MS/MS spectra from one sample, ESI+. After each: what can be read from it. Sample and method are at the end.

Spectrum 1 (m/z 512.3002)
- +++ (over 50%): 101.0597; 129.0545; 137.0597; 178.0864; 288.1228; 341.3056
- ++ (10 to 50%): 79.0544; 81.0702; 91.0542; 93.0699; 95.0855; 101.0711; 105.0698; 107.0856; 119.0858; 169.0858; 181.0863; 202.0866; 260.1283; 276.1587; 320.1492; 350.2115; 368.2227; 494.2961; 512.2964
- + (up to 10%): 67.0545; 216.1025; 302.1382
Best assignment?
Ion formula probably C30H42NO6+. Estimated probability 0.66. Retention 308 s.
Peak formulas, by exact mass: 67.0545 C5H7+; 79.0544 C6H7+; 81.0702 C6H9+; 91.0542 C7H7+; 93.0699 C7H9+; 95.0855 C7H11+; 101.0597 C5H9O2+; 105.0698 C8H9+; 107.0856 C8H11+; 119.0858 C9H11+; 129.0545 C6H9O3+; 137.0597 C8H9O2+; 169.0858 C9H13O3+; 178.0864 C10H12NO2+; 181.0863 C10H13O3+; 202.0866 C12H12NO2+; 216.1025 C13H14NO2+; 260.1283 C15H18NO3+; 276.1587 C16H22NO3+; 288.1228 C16H18NO4+; 302.1382 C17H20NO4+; 320.1492 C17H22NO5+; 350.2115 C23H28NO2+; 368.2227 C23H30NO3+; 512.2964 C30H42NO6+ precursor

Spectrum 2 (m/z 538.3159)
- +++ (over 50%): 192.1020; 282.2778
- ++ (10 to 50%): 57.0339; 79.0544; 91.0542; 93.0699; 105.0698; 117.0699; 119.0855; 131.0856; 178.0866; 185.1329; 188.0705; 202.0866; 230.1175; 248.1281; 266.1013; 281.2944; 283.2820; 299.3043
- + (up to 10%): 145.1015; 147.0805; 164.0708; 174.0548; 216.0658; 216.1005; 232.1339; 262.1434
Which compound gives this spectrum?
Fragments with one fitting formula: 145.1015 C11H13+, 131.0856 C10H11+, 119.0855 C9H11+, 117.0699 C9H9+, 105.0698 C8H9+, 93.0699 C7H9+, 91.0542 C7H7+, 79.0544 C6H7+, 57.0339 C3H5O+. Retention 308 s.

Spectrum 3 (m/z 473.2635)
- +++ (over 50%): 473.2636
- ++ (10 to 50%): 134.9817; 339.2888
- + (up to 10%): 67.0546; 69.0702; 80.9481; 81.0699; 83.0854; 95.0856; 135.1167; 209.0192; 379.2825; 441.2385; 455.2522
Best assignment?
[M+Na]+ of C22H43O7P; a weak lead is CCCCCCCCC=CCCCCCCCC(=O)OCC(O)COP(=O)(O)OC or something close to it. Class: Glycerophospholipids. Estimated probability 0.53. Retention 308 s.
Candidates for C22H43O7P [M+Na]+, with the chance of each: CCCCCCCCC=CCCCCCCCC(=O)OCC(O)COP(=O)(O)OC, p=53%; CCCCCCCCC=CCCCCCCCC(=O)OC(CO)COP(=O)(O)OC, p=8%; other, p=39%
Peak formulas, by exact mass: 67.0546 C5H7+; 69.0702 C5H9+; 81.0699 C6H9+; 83.0854 C6H11+; 95.0856 C7H11+; 134.9817 CH5NaO4P+; 135.1167 C10H15+; 209.0192 C4H11NaO6P+; 339.2888 C21H39O3+; 379.2825 C21H40NaO4+ loss of CH3O3P; 441.2385 C21H39NaO6P+ loss of CH4O; 455.2522 C22H41NaO6P+ loss of H2O; 473.2636 C22H43NaO7P+ precursor

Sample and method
Source given for the study: environmental samples
Acquired on: Q Exactive
Preparation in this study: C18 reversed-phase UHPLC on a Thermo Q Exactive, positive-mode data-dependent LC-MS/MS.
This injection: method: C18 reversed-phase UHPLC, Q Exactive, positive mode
Title: EMP 500 Metabolomics
Keywords: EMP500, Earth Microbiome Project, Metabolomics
